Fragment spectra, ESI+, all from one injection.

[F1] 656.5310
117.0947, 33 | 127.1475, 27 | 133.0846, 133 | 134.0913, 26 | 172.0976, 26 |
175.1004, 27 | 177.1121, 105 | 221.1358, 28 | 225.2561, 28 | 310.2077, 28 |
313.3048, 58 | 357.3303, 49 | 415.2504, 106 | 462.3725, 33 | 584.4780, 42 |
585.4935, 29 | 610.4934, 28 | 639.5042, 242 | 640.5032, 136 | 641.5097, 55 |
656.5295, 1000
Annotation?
Ion formula probably C34H74NO10+. This scan alone may not settle the call. Retention 9.0 min.

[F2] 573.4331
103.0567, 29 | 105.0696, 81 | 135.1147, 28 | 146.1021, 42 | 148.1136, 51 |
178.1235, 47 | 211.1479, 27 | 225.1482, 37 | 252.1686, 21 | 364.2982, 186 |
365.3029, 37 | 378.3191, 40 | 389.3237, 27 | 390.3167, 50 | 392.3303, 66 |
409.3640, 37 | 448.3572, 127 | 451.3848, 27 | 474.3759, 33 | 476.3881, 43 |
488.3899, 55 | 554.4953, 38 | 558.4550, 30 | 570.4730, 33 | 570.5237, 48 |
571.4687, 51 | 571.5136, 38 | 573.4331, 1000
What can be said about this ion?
Ion formula C30H62NaO8+; adduct and structure open. This ion alone may not settle the call. Retention 9.1 min.

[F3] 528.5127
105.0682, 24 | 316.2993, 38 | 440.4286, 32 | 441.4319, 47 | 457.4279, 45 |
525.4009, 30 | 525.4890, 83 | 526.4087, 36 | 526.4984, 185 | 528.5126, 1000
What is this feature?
Tentative formulas, best first: C36H66NO+ 0.31. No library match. Retention 9.2 min.

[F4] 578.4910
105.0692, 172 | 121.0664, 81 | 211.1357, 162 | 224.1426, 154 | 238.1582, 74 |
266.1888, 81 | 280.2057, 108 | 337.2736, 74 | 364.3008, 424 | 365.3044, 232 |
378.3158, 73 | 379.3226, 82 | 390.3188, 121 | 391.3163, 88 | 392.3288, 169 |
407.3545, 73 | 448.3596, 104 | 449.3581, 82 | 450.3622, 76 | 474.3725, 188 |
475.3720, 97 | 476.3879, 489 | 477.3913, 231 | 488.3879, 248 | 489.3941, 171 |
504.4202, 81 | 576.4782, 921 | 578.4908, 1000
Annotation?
Fragments with one fitting formula: 105.0692 C8H9+. No formula scored well. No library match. Retention 9.0 min.

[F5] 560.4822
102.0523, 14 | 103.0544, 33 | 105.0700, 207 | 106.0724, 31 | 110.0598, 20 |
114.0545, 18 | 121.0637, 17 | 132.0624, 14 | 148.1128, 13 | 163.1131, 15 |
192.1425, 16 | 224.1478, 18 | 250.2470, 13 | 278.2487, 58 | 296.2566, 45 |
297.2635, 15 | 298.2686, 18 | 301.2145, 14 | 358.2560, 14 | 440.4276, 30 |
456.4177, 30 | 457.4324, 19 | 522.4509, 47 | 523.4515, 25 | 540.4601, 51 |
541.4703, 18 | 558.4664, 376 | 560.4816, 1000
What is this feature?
Fragments with one fitting formula: 105.0700 C8H9+, 103.0544 C8H7+. No formula scored well. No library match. Retention 9.2 min.

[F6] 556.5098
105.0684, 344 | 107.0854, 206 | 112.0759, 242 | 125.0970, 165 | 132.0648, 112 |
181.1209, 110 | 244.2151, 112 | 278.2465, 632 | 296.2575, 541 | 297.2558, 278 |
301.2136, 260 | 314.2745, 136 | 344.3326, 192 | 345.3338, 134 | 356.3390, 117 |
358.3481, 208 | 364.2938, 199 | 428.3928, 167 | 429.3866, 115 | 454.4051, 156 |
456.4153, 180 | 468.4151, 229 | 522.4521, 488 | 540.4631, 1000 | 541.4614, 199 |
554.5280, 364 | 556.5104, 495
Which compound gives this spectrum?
Fragments with one fitting formula: 132.0648 C5H10NO3+, 125.0970 C8H13O+, 107.0854 C8H11+. No formula scored well. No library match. Retention 9.2 min.

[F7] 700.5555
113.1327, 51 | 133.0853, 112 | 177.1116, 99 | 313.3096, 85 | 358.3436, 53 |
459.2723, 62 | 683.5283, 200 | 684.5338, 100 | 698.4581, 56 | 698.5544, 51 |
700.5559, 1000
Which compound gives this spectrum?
Likely formula C36H74O11 ([M+NH4]+, ion C36H78NO11+). Likely class: Organooxygen compounds. Confidence 0.89. Retention 8.9 min.
Peak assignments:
  m/z 113.1327 C8H17+
  m/z 133.0853 C6H13O3+
  m/z 177.1116 C8H17O4+
  m/z 313.3096 C20H41O2+
  m/z 683.5283 C36H75O11+ loss of NH3
  m/z 700.5559 C36H78NO11+ precursor
Chance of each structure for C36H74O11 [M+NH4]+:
  48% CCCCCCCCCCCCCCCCOCCOCCOCCOCCOCCOCCOCCOCCOCCOCCO
  52% none of these

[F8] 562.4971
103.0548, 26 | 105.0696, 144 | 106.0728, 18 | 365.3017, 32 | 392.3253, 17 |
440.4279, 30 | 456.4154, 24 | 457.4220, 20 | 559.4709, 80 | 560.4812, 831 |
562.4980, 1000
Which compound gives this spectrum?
Fragments with one fitting formula: 105.0696 C8H9+. Tentative formulas, best first: C32H69NO4P+ 0.22. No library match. Retention 9.2 min.

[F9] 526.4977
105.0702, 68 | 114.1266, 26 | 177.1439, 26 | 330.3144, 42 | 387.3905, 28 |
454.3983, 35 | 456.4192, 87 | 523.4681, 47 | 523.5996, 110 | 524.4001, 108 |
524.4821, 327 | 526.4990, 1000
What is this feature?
Fragments with one fitting formula: 114.1266 C7H16N+, 105.0702 C8H9+. No formula scored well. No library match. Retention 9.4 min.

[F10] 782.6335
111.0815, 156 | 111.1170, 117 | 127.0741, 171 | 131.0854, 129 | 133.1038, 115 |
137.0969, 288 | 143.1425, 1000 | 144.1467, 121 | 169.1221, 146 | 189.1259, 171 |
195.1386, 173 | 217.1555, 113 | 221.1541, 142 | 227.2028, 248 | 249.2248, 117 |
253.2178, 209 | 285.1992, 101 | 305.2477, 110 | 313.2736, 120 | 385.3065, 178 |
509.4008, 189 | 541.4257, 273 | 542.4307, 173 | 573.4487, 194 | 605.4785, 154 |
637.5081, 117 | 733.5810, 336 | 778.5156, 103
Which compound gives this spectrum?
Fragments with one fitting formula: 137.0969 C9H13O+, 131.0854 C10H11+, 111.1170 C8H15+. No formula scored well. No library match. Retention 9.0 min.

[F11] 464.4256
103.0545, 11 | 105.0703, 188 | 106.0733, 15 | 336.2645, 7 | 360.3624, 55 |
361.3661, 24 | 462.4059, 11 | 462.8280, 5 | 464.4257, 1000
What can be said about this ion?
Ion formula probably C33H54N+. Confidence 0.69. Retention 9.1 min.
Peak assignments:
  m/z 103.0545 C8H7+
  m/z 105.0703 C8H9+
  m/z 360.3624 C25H46N+
  m/z 464.4257 C33H54N+ precursor
Chance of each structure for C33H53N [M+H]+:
  11% 15-methyl-N,N-bis(2-phenylethyl)hexadecan-1-amine, CC(C)CCCCCCCCCCCCCCN(CCc1ccccc1)CCc1ccccc1
  89% none of these

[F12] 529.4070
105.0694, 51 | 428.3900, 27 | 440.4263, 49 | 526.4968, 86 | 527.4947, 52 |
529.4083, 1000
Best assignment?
Ion formula C28H58NaO7+; adduct and structure open. This ion alone may not settle the call. Retention 9.1 min.

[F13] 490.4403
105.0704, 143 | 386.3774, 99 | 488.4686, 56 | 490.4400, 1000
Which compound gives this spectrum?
Ion formula probably C35H56N+. Confidence 0.86. Retention 9.2 min.
Peak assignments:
  m/z 105.0704 C8H9+
  m/z 386.3774 C27H48N+
  m/z 490.4400 C35H56N+ precursor
Chance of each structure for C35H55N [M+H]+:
  20% CC(C)CCCC(C)C1CCC2C3CC=C4CC(NC(C)c5ccccc5)CCC4(C)C3CCC12C
  80% none of these

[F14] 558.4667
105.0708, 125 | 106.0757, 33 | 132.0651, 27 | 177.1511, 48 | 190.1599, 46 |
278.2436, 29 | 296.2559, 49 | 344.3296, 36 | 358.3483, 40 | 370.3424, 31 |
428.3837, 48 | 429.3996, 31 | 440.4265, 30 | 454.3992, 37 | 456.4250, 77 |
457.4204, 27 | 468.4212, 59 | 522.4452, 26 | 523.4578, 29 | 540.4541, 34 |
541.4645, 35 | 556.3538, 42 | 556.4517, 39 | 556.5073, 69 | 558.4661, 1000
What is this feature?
Mass differences fit H2O to 540.4541, 2 H2O to 522.4452. Fragments with one fitting formula: 132.0651 C5H10NO3+, 105.0708 C8H9+. No formula scored well. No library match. Retention 9.2 min.

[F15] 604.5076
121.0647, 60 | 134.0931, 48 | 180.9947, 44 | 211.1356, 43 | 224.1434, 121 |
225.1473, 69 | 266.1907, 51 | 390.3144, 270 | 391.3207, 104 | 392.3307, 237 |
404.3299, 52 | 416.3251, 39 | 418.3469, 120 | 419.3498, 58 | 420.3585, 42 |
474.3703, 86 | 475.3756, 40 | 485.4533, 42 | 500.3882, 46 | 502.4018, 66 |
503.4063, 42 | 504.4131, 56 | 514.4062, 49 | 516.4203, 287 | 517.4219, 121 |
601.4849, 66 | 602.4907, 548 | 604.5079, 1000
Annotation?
Tentative formulas, best first: C34H71NO5P+ 0.11. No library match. Retention 9.2 min.

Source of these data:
Source: Cyanobacteria
Instrument: maXis
Data set: Cyanobacteria Plate 32 33 34
